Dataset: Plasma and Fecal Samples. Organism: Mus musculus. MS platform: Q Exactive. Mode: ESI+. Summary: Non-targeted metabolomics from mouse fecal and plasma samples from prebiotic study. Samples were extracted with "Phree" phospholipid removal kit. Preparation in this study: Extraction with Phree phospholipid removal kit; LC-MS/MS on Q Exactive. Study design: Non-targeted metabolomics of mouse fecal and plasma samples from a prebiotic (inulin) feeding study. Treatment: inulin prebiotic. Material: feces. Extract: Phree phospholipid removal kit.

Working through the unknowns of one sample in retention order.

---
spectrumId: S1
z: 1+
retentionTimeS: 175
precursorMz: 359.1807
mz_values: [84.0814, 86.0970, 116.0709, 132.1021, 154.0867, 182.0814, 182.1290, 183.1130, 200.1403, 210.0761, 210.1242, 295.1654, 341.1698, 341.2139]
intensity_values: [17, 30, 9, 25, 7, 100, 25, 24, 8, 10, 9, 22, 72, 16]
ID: Tentative composition C16H27N2O7+.
Assigned peaks: 341.1698: C16H25N2O6+ (loss of H2O); 295.1654: C15H23N2O4+ (loss of CH2O2 + H2O); 210.0761: C10H12NO4+ (loss of C6H15NO3); 183.1130: C9H15N2O2+ (loss of C7H12O5); 182.0814: C9H12NO3+ (loss of C7H15NO4); 154.0867: C8H12NO2+; 132.1021: C6H14NO2+; 116.0709: C5H10NO2+; 86.0970: C5H12N+; 84.0814: C5H10N+

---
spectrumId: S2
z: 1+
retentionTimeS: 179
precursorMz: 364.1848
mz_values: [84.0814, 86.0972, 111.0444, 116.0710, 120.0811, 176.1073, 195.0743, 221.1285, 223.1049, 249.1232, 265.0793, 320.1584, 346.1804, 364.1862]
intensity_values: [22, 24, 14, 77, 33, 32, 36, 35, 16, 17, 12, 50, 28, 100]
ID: Small ions: 120.0811 C8H10N+, 116.0710 C5H10NO2+, 111.0444 C6H7O2+, 86.0972 C5H12N+, 84.0814 C5H10N+. Often a marker: 120.0811 (phenylalanine immonium), 86.0972 (leucine or isoleucine immonium), 84.0814 (lysine or pipecolate immonium); isomers are possible. No formula scored well. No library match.

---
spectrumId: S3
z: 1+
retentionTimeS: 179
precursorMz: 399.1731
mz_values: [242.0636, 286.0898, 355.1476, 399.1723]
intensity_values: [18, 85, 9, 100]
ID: C16H28N2NaO8+; most likely C16H28N2O8 as [M+Na]+. No structure assigned. This ion alone may not settle the call.
Assigned peaks: 399.1723: C16H28N2NaO8+ (precursor); 355.1476: C14H24N2NaO7+ (loss of C2H4O); 286.0898: C10H17NNaO7+ (loss of C6H11NO); 242.0636: C8H13NNaO6+ (loss of C8H15NO2)

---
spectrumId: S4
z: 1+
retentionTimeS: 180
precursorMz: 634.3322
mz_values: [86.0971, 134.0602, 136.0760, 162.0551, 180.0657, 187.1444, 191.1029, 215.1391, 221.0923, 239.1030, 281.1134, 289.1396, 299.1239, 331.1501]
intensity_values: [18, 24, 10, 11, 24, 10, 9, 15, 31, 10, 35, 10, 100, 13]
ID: Tentative composition C27H48N5O12+.
Assigned peaks: 299.1239: C13H19N2O6+; 289.1396: C12H21N2O6+; 281.1134: C13H17N2O5+; 239.1030: C11H15N2O4+; 221.0923: C11H13N2O3+; 215.1391: C10H19N2O3+; 191.1029: C7H15N2O4+; 187.1444: C9H19N2O2+; 180.0657: C9H10NO3+; 162.0551: C9H8NO2+; 136.0760: C8H10NO+; 134.0602: C8H8NO+; 86.0971: C5H12N+

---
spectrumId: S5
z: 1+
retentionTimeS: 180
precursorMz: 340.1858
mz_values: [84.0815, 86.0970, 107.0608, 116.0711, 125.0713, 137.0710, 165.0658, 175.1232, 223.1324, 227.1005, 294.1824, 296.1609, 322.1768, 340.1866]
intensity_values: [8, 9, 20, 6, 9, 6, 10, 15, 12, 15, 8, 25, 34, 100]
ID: Precursor loses H2O to 322.1768. Ranked ion formulas (unconfirmed): C16H26N3O5+ (score 0.88, explains 90%). Top candidate: [M+H]+ of C16H25N3O5. Under C16H26N3O5+: fragment formulas: 322.1768 C16H24N3O4+, 296.1609 C14H22N3O4+, 294.1824 C15H24N3O3+, 223.1324 C13H19O3+, 175.1232 C11H15N2+, 165.0658 C8H9N2O2+, 137.0710 C7H9N2O+, 125.0713 C6H9N2O+, 116.0711 C5H10NO2+, 107.0608 C6H7N2+, 86.0970 C5H12N+, 84.0815 C5H10N+. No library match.

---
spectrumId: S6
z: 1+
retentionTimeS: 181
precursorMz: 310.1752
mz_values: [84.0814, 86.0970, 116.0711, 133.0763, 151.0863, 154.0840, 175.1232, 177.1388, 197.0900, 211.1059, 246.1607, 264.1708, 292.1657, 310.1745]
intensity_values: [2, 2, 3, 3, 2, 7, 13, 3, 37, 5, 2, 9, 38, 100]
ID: C13H25N3NaO4+; most likely C13H25N3O4 as [M+Na]+. No structure assigned.
Assigned peaks: 310.1745: C13H25N3NaO4+ (precursor); 211.1059: C8H16N2NaO3+ (loss of C5H9NO); 197.0900: C7H14N2NaO3+ (loss of C6H11NO); 177.1388: C11H17N2+ (loss of C2H8NNaO4); 175.1232: C11H15N2+ (loss of C2H10NNaO4); 154.0840: C6H13NNaO2+ (loss of C7H12N2O2); 151.0863: C8H11N2O+ (loss of C5H14NNaO3); 133.0763: C8H9N2+ (loss of C5H16NNaO4); 116.0711: C5H10NO2+ (loss of C8H15N2NaO2); 86.0970: C5H12N+; 84.0814: C5H10N+

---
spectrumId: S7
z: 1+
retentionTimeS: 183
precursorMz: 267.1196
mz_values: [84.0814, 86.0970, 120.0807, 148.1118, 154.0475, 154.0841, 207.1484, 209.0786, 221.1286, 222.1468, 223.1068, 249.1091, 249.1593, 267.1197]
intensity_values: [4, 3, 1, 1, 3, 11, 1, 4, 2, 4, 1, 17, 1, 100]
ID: Precursor loses H2O to 249.1091. Small ions: 148.1118 C10H14N+, 120.0807 C8H10N+. No formula scored well. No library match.

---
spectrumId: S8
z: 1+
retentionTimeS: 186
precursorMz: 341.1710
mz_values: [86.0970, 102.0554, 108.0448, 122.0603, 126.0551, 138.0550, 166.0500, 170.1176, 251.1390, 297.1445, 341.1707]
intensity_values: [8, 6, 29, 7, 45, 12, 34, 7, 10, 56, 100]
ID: Reads as metal adduct ion.

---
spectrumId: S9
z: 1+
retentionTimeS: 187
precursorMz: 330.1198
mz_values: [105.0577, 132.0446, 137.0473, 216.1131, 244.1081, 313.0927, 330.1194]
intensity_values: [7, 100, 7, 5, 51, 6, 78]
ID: C15H16N5O4+; most likely C15H15N5O4 as [M+H]+. No structure assigned. A better scan would help confirm this.
Assigned peaks: 330.1194: C15H16N5O4+ (precursor); 313.0927: C15H13N4O4+ (loss of NH3); 244.1081: C13H14N3O2+ (loss of C2H2N2O2); 216.1131: C12H14N3O+ (loss of C3H2N2O3); 132.0446: C8H6NO+ (loss of C7H10N4O3)

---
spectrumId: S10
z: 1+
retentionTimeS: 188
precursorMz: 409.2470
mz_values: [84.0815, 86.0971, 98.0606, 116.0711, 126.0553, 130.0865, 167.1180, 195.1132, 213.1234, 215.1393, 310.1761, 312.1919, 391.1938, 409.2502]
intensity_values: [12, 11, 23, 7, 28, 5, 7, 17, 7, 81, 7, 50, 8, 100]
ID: Small ions: 130.0865 C6H12NO2+, 126.0553 C6H8NO2+, 116.0711 C5H10NO2+, 98.0606 C5H8NO+, 86.0971 C5H12N+, 84.0815 C5H10N+. No formula scored well. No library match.

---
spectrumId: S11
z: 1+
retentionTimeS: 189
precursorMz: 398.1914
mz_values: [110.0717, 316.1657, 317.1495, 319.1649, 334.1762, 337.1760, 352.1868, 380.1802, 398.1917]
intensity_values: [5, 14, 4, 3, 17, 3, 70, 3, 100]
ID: Tentative composition C18H28N3O7+.
Assigned peaks: 398.1917: C18H28N3O7+ (precursor); 352.1868: C17H26N3O5+ (loss of CH2O2); 337.1760: C17H25N2O5+ (loss of CH3NO2); 334.1762: C17H24N3O4+ (loss of CH2O2 + H2O); 319.1649: C17H23N2O4+ (loss of CH5NO3); 317.1495: C17H21N2O4+ (loss of CH7NO3); 316.1657: C17H22N3O3+ (loss of CH6O4); 110.0717: C5H8N3+

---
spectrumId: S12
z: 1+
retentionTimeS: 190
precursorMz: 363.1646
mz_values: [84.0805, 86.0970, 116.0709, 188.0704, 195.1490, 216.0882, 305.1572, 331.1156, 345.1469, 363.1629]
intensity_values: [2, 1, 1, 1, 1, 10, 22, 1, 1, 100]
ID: Small ions: 86.0970 C5H12N+, 84.0805 C5H10N+. No formula scored well. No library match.

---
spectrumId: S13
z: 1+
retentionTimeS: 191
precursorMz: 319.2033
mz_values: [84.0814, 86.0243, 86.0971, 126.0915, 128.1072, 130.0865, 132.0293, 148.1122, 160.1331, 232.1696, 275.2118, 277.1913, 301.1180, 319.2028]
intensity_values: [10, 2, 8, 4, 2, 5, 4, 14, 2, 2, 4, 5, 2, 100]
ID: C18H27N2O3+; most likely C18H26N2O3 as [M+H]+. No structure assigned.
Assigned peaks: 319.2028: C18H27N2O3+ (precursor); 277.1913: C16H25N2O2+ (loss of C2H2O); 275.2118: C17H27N2O+ (loss of CO2); 232.1696: C15H22NO+ (loss of C3H5NO2); 160.1331: C8H18NO2+ (loss of C10H9NO); 148.1122: C10H14N+ (loss of C8H13NO3); 130.0865: C6H12NO2+ (loss of C12H15NO); 128.1072: C7H14NO+ (loss of C11H13NO2); 126.0915: C7H12NO+ (loss of C11H15NO2); 86.0971: C5H12N+; 86.0243: C3H4NO2+; 84.0814: C5H10N+

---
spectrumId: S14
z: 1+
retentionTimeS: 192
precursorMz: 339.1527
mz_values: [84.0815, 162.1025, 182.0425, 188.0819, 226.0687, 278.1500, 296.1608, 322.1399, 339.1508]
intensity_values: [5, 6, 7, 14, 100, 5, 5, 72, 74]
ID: Small ions: 162.1025 C9H12N3+, 84.0815 C5H10N+. No formula scored well. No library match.

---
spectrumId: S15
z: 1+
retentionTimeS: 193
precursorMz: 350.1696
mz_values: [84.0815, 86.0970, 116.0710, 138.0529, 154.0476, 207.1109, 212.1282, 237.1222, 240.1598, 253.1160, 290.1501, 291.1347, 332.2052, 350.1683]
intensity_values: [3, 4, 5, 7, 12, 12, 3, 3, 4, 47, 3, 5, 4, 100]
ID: Small ions: 116.0710 C5H10NO2+, 86.0970 C5H12N+, 84.0815 C5H10N+. No formula scored well. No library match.

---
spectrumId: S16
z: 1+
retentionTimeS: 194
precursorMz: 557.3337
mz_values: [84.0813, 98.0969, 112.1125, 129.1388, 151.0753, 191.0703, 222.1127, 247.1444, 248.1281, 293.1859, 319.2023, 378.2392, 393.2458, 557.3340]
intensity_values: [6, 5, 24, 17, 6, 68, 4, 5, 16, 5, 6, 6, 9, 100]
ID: Tentative composition C30H45N4O6+.
Assigned peaks: 557.3340: C30H45N4O6+ (precursor); 393.2458: C29H31N+•; 378.2392: C20H32N3O4+ (loss of C10H13NO2); 319.2023: C18H27N2O3+; 293.1859: C16H25N2O3+; 248.1281: C14H18NO3+; 247.1444: C14H19N2O2+; 222.1127: C12H16NO3+; 191.0703: C11H11O3+; 151.0753: C9H11O2+; 129.1388: C7H17N2+; 112.1125: C7H14N+; 98.0969: C6H12N+; 84.0813: C5H10N+

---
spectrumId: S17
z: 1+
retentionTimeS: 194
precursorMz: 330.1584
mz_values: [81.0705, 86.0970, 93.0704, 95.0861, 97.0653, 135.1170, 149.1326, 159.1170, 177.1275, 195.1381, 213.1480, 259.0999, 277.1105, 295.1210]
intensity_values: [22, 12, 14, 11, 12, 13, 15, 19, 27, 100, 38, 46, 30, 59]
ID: Precursor loses H2O + NH3 to 295.1210. Small ions: 159.1170 C12H15+, 149.1326 C11H17+, 135.1170 C10H15+, 97.0653 C6H9O+, 95.0861 C7H11+, 93.0704 C7H9+, 86.0970 C5H12N+, 81.0705 C6H9+. No formula scored well. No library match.

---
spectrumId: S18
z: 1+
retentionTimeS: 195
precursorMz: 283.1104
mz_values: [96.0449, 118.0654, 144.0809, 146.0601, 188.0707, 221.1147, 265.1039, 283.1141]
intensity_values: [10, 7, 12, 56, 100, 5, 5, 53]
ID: Small ions: 144.0809 C10H10N+, 118.0654 C8H8N+, 96.0449 C5H6NO+. Ranked ion formulas (unconfirmed): C13H19N2O3S+ (score 0.42, explains 81%). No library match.

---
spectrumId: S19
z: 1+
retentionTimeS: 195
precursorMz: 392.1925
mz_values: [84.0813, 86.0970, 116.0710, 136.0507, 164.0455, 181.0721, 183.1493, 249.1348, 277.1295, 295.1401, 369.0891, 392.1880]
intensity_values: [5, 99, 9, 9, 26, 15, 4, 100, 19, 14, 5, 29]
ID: Small ions: 116.0710 C5H10NO2+, 86.0970 C5H12N+, 84.0813 C5H10N+. Often a marker: 86.0970 (leucine or isoleucine immonium); isomers are possible. No formula scored well. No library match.

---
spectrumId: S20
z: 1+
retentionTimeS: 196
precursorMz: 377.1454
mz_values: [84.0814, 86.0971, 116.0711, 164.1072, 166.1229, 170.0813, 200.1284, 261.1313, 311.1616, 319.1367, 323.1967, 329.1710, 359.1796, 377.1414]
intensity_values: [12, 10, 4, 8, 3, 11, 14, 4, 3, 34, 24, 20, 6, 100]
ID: Small ions: 166.1229 C10H16NO+, 164.1072 C10H14NO+, 116.0711 C5H10NO2+, 86.0971 C5H12N+, 84.0814 C5H10N+. Often a marker: 86.0971 (leucine or isoleucine immonium), 84.0814 (lysine or pipecolate immonium); isomers are possible. No formula scored well. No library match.

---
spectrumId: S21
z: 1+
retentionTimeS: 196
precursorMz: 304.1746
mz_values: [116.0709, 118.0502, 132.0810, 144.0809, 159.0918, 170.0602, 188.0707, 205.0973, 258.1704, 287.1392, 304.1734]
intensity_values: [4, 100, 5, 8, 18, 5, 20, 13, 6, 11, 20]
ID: C14H26NO6+; most likely C14H25NO6 as [M+H]+. No structure assigned. A better scan would help confirm this.
Assigned peaks: 304.1734: C14H26NO6+ (precursor); 258.1704: C13H24NO4+ (loss of CH2O2); 188.0707: C11H10NO2+ (loss of C3H16O4); 144.0809: C10H10N+ (loss of C4H16O6); 132.0810: C9H10N+ (loss of C5H16O6); 118.0502: C4H8NO3+ (loss of C10H18O3); 116.0709: C5H10NO2+ (loss of C9H16O4)

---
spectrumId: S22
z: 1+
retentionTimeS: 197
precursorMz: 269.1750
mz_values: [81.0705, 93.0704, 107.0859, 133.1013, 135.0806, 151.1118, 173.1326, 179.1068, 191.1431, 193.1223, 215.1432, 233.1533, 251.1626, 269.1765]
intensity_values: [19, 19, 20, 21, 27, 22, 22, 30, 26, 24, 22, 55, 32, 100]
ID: Precursor loses 2 H2O to 233.1533, 3 H2O to 215.1432. Small ions: 151.1118 C10H15O+, 135.0806 C9H11O+, 133.1013 C10H13+, 107.0859 C8H11+, 93.0704 C7H9+, 81.0705 C6H9+. No formula scored well. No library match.

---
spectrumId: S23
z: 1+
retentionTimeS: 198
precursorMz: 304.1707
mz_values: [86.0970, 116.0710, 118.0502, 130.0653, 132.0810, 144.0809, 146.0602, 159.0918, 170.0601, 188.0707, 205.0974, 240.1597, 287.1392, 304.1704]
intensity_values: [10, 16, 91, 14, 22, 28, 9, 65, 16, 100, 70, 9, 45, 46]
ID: Small ions: 144.0809 C10H10N+, 132.0810 C9H10N+, 130.0653 C9H8N+, 118.0502 C4H8NO3+, 116.0710 C5H10NO2+, 86.0970 C5H12N+. No formula scored well. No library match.

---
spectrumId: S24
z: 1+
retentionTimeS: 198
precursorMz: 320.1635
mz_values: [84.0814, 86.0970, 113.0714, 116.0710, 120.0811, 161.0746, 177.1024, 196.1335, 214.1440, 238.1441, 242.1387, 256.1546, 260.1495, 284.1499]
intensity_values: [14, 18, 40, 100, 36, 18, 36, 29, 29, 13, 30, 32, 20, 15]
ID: C13H26N3O4S+; most likely C13H25N3O4S as [M+H]+. No structure assigned. A better scan would help confirm this.
Structure candidates for C13H25N3O4S [M+H]+, most likely first: Gly-Met-Leu, CSCCC(NC(=O)CN)C(=O)NC(CC(C)C)C(=O)O, p=0.06; Gly-Met-Ile, CCC(C)C(NC(=O)C(CCSC)NC(=O)CN)C(=O)O, p=0.04; something else, p=0.90
Assigned peaks: 256.1546: C13H22NO4+ (loss of H4N2S); 242.1387: C12H20NO4+ (loss of CH6N2S); 238.1441: C13H20NO3+ (loss of H6N2OS); 214.1440: C11H20NO3+ (loss of C2H6N2OS); 196.1335: C11H18NO2+ (loss of C2H8N2O2S); 177.1024: C10H13N2O+ (loss of C3H13NO3S); 161.0746: C6H13N2OS+ (loss of C7H13NO3); 120.0811: C8H10N+; 116.0710: C5H10NO2+; 113.0714: C5H9N2O+; 86.0970: C5H12N+; 84.0814: C5H10N+

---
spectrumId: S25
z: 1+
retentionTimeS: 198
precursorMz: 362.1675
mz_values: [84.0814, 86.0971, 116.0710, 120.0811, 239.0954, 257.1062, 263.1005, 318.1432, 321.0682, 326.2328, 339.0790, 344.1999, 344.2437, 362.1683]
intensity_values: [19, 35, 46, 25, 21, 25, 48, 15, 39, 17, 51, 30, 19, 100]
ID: Small ions: 120.0811 C8H10N+, 116.0710 C5H10NO2+, 86.0971 C5H12N+, 84.0814 C5H10N+. Often a marker: 120.0811 (phenylalanine immonium), 86.0971 (leucine or isoleucine immonium), 84.0814 (lysine or pipecolate immonium); isomers are possible. No formula scored well. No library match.

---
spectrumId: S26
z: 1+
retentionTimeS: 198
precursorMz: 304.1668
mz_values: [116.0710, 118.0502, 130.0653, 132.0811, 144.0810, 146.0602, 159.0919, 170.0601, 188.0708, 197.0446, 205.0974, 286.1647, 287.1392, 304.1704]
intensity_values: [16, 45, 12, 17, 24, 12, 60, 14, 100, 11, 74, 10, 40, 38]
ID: Likely Val-trp, CC(C)C(N)C(=O)NC(Cc1c[nH]c2ccccc12)C(=O)O or a close isomer (C16H21N3O3, [M+H]+).
Structure candidates for C16H21N3O3 [M+H]+, most likely first: Val-trp, CC(C)C(N)C(=O)NC(Cc1c[nH]c2ccccc12)C(=O)O, p=0.24; tryptophylvaline, CC(C)C(NC(=O)C(N)Cc1c[nH]c2ccccc12)C(=O)O, p=0.09; something else, p=0.67
Assigned peaks: 287.1392: C16H19N2O3+ (loss of NH3); 205.0974: C11H13N2O2+ (loss of C5H9NO); 188.0708: C11H10NO2+ (loss of C5H12N2O); 170.0601: C11H8NO+ (loss of C5H14N2O2); 159.0919: C10H11N2+ (loss of C6H11NO3); 146.0602: C9H8NO+ (loss of C7H14N2O2); 144.0810: C10H10N+ (loss of C6H12N2O3); 132.0811: C9H10N+ (loss of C7H12N2O3); 130.0653: C9H8N+ (loss of C7H14N2O3); 118.0502: C4H8NO3+ (loss of C12H14N2); 116.0710: C5H10NO2+ (loss of C11H12N2O)

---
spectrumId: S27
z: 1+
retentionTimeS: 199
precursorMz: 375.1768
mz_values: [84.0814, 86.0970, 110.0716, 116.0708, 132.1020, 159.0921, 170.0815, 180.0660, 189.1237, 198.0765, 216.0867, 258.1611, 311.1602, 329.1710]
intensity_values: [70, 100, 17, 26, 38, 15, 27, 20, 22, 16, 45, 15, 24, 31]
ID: C16H27N2O8+; most likely C16H26N2O8 as [M+H]+. No structure assigned. A better scan would help confirm this.
Assigned peaks: 329.1710: C15H25N2O6+ (loss of CH2O2); 311.1602: C15H23N2O5+ (loss of CH2O2 + H2O); 216.0867: C9H14NO5+ (loss of C7H13NO3); 198.0765: C9H12NO4+ (loss of C7H15NO4); 189.1237: C8H17N2O3+ (loss of C8H10O5); 180.0660: C9H10NO3+ (loss of C7H17NO5); 170.0815: C8H12NO3+; 159.0921: C10H11N2+; 132.1020: C6H14NO2+; 116.0708: C5H10NO2+; 86.0970: C5H12N+; 84.0814: C5H10N+

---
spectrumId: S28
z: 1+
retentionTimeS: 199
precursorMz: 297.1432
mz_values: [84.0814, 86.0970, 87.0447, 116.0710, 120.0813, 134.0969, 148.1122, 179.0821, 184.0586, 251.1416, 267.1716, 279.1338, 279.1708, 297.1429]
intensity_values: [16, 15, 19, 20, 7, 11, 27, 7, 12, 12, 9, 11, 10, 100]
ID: Precursor loses H2O to 279.1338. Small ions: 148.1122 C10H14N+, 134.0969 C9H12N+, 120.0813 C8H10N+, 116.0710 C5H10NO2+, 87.0447 C4H7O2+, 86.0970 C5H12N+, 84.0814 C5H10N+. Often a marker: 120.0813 (phenylalanine immonium), 86.0970 (leucine or isoleucine immonium), 84.0814 (lysine or pipecolate immonium); isomers are possible. Ranked ion formulas (unconfirmed): C14H21N2O5+ (score 0.47, explains 72%). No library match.

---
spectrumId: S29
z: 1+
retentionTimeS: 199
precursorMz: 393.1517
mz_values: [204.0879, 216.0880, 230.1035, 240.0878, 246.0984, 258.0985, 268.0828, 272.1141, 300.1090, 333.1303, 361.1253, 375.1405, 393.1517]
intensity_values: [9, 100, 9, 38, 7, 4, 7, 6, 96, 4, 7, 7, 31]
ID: [M+H]+ of C16H20N6O6; best candidate, uncertain: COC(=O)NC(C(=O)OC)C(O)Cc1c(C)nc2n(C)c3nc[nH]c3c(=O)n12. Class: Carboxylic acids and derivatives.
Structure candidates for C16H20N6O6 [M+H]+, most likely first: COC(=O)NC(C(=O)OC)C(O)Cc1c(C)nc2n(C)c3nc[nH]c3c(=O)n12, p=0.67; COC(=O)NC(CC(O)c1c(C)nc2n(C)c3nc[nH]c3c(=O)n12)C(=O)OC (in silico), p=0.03; something else, p=0.30
Assigned peaks: 393.1517: C16H21N6O6+ (precursor); 375.1405: C16H19N6O5+ (loss of H2O); 361.1253: C15H17N6O5+ (loss of CH4O); 333.1303: C14H17N6O4+ (loss of C2H4O2); 300.1090: C14H14N5O3+ (loss of C2H7NO3)
